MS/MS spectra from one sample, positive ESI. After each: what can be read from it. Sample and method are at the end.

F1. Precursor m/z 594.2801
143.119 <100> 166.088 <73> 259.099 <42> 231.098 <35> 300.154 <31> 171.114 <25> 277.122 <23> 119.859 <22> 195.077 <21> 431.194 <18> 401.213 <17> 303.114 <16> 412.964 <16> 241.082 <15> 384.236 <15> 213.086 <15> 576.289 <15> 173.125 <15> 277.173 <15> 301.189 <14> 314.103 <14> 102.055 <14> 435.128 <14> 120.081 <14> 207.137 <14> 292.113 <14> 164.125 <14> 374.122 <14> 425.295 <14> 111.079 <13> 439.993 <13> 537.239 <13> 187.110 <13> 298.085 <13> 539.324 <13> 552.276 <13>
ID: Low-mass fragments fit 143.119 C7H15N2O+, 120.081 C8H10N+, 102.055 C4H8NO2+. RT = 211 s

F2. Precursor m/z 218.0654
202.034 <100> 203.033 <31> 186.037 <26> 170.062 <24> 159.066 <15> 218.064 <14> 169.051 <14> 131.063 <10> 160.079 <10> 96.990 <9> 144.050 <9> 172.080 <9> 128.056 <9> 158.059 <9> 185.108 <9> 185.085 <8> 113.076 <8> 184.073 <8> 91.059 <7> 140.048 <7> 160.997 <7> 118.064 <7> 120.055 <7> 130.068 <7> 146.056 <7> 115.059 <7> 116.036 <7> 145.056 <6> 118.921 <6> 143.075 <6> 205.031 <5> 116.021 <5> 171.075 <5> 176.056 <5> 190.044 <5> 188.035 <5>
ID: Tentative composition C12H12NOS+. A better scan would help confirm this. Some main peaks are unassigned, so the spectrum may be mixed. RT = 232 s

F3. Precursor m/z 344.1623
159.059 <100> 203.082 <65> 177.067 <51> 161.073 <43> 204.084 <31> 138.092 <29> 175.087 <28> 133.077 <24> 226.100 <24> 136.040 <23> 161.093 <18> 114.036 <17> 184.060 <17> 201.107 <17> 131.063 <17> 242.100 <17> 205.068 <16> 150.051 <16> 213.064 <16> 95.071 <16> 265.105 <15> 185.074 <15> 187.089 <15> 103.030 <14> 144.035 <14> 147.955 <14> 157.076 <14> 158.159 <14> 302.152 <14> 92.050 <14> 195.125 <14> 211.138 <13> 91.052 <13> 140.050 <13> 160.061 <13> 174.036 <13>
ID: Precursor loses C2H2O to 302.152. Low-mass fragments fit 92.050 C6H6N+. RT = 275 s

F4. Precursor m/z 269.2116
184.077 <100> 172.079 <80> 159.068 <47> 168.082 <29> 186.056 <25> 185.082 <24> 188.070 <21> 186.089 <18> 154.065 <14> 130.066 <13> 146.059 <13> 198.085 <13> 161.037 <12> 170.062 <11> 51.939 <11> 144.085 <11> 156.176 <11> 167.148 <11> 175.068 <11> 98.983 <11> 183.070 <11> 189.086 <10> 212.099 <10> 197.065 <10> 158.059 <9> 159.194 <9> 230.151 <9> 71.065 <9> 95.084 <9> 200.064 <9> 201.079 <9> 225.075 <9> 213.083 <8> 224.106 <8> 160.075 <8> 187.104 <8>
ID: Unassigned. RT = 405 s

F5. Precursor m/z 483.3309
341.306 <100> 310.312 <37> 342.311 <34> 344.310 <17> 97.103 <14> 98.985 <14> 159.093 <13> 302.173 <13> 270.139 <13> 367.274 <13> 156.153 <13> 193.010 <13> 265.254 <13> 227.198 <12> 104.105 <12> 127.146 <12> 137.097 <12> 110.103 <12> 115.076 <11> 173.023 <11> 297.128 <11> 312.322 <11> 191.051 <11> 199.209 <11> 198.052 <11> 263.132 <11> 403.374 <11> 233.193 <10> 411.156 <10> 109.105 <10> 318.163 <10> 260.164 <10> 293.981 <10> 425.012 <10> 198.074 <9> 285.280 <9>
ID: Precursor loses SO3 to 403.374. Low-mass fragments fit 137.097 C9H13O+, 115.076 C6H11O2+. RT = 440 s

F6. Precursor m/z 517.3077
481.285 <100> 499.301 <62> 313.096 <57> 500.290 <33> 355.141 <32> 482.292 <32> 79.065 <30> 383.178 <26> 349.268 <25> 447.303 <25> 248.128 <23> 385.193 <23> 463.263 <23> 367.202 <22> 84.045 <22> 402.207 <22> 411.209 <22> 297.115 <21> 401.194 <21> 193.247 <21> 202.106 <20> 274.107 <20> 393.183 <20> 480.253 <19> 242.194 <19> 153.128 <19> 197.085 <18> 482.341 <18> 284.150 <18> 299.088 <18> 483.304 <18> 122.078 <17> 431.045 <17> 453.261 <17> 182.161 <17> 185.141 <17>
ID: Precursor loses 2 H2O to 481.285. Low-mass fragments fit 84.045 C4H6NO+. RT = 456 s

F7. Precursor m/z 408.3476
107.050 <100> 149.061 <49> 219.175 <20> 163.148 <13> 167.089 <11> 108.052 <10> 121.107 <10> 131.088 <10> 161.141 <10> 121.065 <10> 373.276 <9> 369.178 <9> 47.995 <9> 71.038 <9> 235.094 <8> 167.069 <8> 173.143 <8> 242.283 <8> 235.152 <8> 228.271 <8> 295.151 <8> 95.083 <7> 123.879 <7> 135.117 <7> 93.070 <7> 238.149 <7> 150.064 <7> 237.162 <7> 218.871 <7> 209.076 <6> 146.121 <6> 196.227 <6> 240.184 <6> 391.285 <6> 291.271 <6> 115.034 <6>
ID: Tentative composition C25H46NO3+. RT = 577 s.
Fragment ions: 242.283 C16H36N+; 219.175 C15H23O+; 163.148 C12H19+; 135.117 C10H15+; 121.065 C8H9O+; 107.050 C7H7O+; 93.070 C7H9+

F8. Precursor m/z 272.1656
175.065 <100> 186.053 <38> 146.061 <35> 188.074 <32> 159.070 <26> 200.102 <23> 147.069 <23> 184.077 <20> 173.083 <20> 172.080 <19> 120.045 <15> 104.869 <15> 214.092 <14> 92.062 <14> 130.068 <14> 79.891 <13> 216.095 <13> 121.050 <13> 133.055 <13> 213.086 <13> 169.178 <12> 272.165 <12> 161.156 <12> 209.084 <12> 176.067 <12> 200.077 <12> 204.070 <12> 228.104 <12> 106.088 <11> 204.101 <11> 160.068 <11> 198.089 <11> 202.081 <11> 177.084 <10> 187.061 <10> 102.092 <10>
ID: Ion C17H22NO2+, likely [M+H]+ of C17H21NO2; structure open. Some main peaks are unassigned, so the spectrum may be mixed. RT = 764 s

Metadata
Organism listed for the study: Homo sapiens
Instrument: maXis
Study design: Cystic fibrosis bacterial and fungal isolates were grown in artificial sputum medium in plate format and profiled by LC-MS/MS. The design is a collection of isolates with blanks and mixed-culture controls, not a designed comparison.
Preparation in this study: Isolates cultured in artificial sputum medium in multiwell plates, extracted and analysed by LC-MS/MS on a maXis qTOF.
Material: culture
Medium: artificial sputum medium
Data set: CF Strains ASM Media
Tags: Cystic Fibrosis, isolates, pathogen
